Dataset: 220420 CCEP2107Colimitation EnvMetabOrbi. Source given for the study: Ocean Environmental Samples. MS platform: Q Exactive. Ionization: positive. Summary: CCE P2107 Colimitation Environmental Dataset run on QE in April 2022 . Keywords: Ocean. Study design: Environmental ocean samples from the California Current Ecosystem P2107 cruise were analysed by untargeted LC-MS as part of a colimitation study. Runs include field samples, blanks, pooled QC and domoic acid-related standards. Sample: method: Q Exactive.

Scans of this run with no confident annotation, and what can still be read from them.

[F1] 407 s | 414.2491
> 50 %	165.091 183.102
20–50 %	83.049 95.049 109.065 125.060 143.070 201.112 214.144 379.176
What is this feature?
C21H36NO7+; most likely C21H35NO7 as [M+H]+. No structure assigned.
Annotated peaks: m/z 214.144 C11H20NO3+; m/z 201.112 C10H17O4+; m/z 183.102 C10H15O3+; m/z 165.091 C10H13O2+; m/z 143.070 C7H11O3+; m/z 125.060 C7H9O2+; m/z 109.065 C7H9O+; m/z 95.049 C6H7O+; m/z 83.049 C5H7O+

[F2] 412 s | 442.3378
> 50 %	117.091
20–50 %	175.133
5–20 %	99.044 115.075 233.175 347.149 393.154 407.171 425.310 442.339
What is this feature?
[M+NH4]+ of C21H44O8; a weak lead is PPG (7), CC(O)COC(C)COC(C)COC(C)COC(C)COC(C)COC(C)CO or something close to it. A better scan would help confirm this.
Chance of each structure for C21H44O8 [M+NH4]+: PPG (7), CC(O)COC(C)COC(C)COC(C)COC(C)COC(C)COC(C)CO 0.07; OCCCOCCCOCCCOCCCOCCCOCCCOCCCO 0.03; not listed 0.90
Annotated peaks: m/z 442.339 precursor; m/z 425.310 C21H45O8+ (loss of NH3); m/z 233.175 C12H25O4+; m/z 175.133 C9H19O3+; m/z 117.091 C6H13O2+; m/z 115.075 C6H11O2+; m/z 99.044 C5H7O2+

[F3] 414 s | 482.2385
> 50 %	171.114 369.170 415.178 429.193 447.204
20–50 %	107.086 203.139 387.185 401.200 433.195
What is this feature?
Ion formula C24H36NO9+; adduct and structure open. A better scan would help confirm this.
Annotated peaks: m/z 369.170 C22H25O5+; m/z 107.086 C8H11+

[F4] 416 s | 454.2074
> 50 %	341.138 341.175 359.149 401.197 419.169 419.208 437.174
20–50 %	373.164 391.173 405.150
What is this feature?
C22H32NO9+; most likely C22H28O9 as [M+NH4]+. No structure assigned.
Annotated peaks: m/z 373.164 C21H25O6+ (loss of CH7NO3); m/z 359.149 C20H23O6+ (loss of C2H9NO3); m/z 341.175 C21H25O4+; m/z 341.138 C20H21O5+

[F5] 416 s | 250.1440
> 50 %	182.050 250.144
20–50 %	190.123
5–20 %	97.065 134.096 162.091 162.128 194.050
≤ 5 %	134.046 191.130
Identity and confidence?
Ion formula C14H20NO3+; adduct and structure open.

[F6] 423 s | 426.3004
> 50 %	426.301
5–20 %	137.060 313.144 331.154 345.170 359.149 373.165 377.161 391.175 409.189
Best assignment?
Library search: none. Formula: undetermined. By mass alone: 137.060 C8H9O2+.

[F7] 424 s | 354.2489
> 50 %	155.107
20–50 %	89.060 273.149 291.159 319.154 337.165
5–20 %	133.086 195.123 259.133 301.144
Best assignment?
C16H36NO7+; most likely C16H32O7 as [M+NH4]+. No structure assigned. Some main peaks are unassigned, so the spectrum may be mixed.

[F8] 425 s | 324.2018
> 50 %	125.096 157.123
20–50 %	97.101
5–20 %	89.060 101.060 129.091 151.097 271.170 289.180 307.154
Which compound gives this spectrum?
C14H30NO7+; most likely C14H26O7 as [M+NH4]+. No structure assigned.
Annotated peaks: m/z 157.123 C9H17O2+; m/z 151.097 C6H15O4+; m/z 129.091 C7H13O2+; m/z 125.096 C8H13O+; m/z 101.060 C5H9O2+; m/z 97.101 C7H13+; m/z 89.060 C4H9O2+

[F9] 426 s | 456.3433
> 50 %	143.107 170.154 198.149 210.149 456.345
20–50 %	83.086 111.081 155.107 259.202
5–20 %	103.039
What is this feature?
C24H46N3O5+; most likely C24H45N3O5 as [M+H]+. No structure assigned. A better scan would help confirm this.
Annotated peaks: m/z 456.345 precursor; m/z 259.202 C13H27N2O3+; m/z 210.149 C12H20NO2+; m/z 198.149 C11H20NO2+; m/z 170.154 C10H20NO+; m/z 155.107 C9H15O2+; m/z 143.107 C8H15O2+; m/z 111.081 C7H11O+; m/z 103.039 C4H7O3+; m/z 83.086 C6H11+

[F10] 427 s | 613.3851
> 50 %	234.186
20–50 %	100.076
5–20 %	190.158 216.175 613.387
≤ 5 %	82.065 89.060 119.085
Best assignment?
Tentative composition C35H53N2O7+.
Annotated peaks: m/z 613.387 precursor; m/z 234.186 C15H24NO+; m/z 216.175 C15H22N+; m/z 190.158 C13H20N+; m/z 119.085 C9H11+; m/z 100.076 C5H10NO+; m/z 82.065 C5H8N+

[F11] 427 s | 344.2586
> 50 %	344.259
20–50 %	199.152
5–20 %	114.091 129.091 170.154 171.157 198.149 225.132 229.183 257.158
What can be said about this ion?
Ion formula C22H34NO2+; adduct and structure open. A better scan would help confirm this.

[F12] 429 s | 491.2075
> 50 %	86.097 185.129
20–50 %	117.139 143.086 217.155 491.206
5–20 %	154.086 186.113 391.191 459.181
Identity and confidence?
Tentative composition C23H37Cl2N2O5+.
Annotated peaks: m/z 491.206 precursor; m/z 459.181 C22H33Cl2N2O4+ (loss of CH4O); m/z 391.191 C19H33Cl2N2O2+; m/z 217.155 C10H21N2O3+; m/z 186.113 C9H16NO3+; m/z 185.129 C9H17N2O2+; m/z 154.086 C8H12NO2+; m/z 143.086 C11H11+; m/z 117.139 C6H17N2+; m/z 86.097 C5H12N+

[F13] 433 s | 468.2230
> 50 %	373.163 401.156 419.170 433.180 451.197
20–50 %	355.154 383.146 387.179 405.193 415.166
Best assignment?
C23H34NO9+; most likely C23H30O9 as [M+NH4]+. No structure assigned.
Annotated peaks: m/z 451.197 C23H31O9+ (loss of NH3); m/z 419.170 C22H27O8+ (loss of CH7NO); m/z 355.154 C21H23O5+

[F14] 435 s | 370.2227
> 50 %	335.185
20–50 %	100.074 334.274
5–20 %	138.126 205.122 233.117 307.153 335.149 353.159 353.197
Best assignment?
C19H32NO6+; most likely C19H28O6 as [M+NH4]+. No structure assigned. A better scan would help confirm this.
Annotated peaks: m/z 353.197 C19H29O6+ (loss of NH3); m/z 335.185 C19H27O5+ (loss of H2O + NH3); m/z 205.122 C13H17O2+

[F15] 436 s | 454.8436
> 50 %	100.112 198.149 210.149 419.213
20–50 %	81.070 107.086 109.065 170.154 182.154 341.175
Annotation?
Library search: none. Formula: undetermined. By mass alone: 170.154 C10H20NO+, 109.065 C7H9O+, 107.086 C8H11+, 100.112 C6H14N+, 81.070 C6H9+.
